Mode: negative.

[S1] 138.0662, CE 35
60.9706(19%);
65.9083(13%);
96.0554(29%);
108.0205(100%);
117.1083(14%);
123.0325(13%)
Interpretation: Precursor loses C2H2O to 96.0554. Low-mass fragments fit 108.0205 C4H2N3O-. No confident formula. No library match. Retention time: 37 s.

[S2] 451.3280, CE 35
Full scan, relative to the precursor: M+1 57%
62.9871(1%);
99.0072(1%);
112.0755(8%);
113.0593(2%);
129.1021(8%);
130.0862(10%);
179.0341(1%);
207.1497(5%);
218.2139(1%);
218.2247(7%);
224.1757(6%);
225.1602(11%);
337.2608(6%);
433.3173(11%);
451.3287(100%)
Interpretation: Composition C24H43N4O4-; not identified further. Retention time: 125 s.

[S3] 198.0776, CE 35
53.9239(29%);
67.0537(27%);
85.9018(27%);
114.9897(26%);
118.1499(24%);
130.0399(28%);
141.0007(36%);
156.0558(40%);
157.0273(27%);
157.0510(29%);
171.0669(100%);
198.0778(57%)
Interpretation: Composition C10H8N5-; not identified further. This scan alone may not settle the call. Retention time: 244 s.

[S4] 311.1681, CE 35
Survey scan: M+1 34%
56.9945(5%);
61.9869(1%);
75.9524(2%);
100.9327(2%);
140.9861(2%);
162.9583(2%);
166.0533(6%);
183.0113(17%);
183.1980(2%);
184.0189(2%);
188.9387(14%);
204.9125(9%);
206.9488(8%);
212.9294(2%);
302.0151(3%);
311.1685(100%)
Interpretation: Likely formula C17H28O3S ([M-H]-, ion C17H27O3S-). Retention time: 418 s.

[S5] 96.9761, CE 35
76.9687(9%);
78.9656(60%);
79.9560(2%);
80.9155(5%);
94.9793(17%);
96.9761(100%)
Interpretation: Reads as inorganic or metal-containing ion. (p = 0.80) The spectrum may be mixed. Retention time: 495 s.

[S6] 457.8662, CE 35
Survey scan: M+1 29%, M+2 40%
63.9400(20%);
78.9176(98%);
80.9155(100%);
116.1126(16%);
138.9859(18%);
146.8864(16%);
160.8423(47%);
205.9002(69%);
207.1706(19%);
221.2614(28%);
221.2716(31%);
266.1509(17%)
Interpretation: Reads as inorganic or metal-containing ion. (p = 0.65). Retention time: 517 s.

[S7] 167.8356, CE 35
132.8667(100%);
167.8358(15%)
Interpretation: Reads as inorganic or metal-containing ion. (p = 0.80). Retention time: 581 s.

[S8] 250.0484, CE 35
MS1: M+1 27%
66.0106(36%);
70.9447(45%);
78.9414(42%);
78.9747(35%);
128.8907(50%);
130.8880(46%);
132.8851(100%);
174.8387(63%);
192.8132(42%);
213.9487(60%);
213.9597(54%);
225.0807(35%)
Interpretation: Reads as inorganic or metal-containing ion. (p = 0.65). Retention time: 595 s.

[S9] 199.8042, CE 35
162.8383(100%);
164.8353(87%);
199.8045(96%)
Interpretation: Reads as inorganic or metal-containing ion. (p = 0.65). Retention time: 665 s.

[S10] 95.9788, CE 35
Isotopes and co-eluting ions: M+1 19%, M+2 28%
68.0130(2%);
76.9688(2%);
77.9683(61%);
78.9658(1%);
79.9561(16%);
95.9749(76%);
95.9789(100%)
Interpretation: Reads as inorganic or metal-containing ion. (p = 0.80). Retention time: 673 s.

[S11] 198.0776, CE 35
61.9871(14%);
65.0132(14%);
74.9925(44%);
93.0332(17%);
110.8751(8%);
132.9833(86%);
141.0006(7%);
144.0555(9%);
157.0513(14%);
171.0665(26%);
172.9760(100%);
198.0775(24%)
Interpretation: Precursor loses HCN to 171.0665. Low-mass fragments fit 171.0665 C8H11O4-, 157.0513 C7H9O4-. No confident formula. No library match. Retention time: 697 s.

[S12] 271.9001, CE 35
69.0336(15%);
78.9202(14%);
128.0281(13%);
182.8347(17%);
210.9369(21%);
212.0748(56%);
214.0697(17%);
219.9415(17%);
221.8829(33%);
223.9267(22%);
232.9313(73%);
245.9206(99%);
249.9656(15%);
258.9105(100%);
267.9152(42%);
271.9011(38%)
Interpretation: Reads as inorganic or metal-containing ion. (p = 0.80). Retention time: 713 s.

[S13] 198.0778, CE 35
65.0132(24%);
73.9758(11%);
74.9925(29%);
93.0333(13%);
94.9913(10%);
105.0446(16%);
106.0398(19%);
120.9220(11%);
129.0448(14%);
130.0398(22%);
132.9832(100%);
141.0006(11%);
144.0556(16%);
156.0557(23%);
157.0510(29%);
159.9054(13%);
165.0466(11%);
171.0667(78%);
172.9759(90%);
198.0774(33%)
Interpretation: Precursor loses HCN to 171.0667. Low-mass fragments fit 171.0667 C8H11O4-, 157.0510 C7H9O4-. No confident formula. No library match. Retention time: 736 s.

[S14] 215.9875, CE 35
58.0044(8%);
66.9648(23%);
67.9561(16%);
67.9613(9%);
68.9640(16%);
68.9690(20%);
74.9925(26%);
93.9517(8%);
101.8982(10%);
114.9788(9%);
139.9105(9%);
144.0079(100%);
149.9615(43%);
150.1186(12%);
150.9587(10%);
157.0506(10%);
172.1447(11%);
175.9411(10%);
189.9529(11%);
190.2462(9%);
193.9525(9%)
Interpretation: Reads as inorganic or metal-containing ion. (p = 0.65). Retention time: 743 s.

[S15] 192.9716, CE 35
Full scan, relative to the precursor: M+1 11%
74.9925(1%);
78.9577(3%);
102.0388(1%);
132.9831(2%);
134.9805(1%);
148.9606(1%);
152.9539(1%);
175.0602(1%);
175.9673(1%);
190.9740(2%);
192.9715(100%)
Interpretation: Reads as inorganic or metal-containing ion. (p = 0.80). Retention time: 770 s.

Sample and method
Mass spectrometer: Q Exactive
Run details: setting: Puget Sound seawater, 8 m depth, summer; method: HILIC negative mode DDA; latitude and longitude as deposited: 48.15 N, 123.01 W; treatment: unamended control (no labelled homarine); time: 0 hours; material: marine particulate matter on filter
Project: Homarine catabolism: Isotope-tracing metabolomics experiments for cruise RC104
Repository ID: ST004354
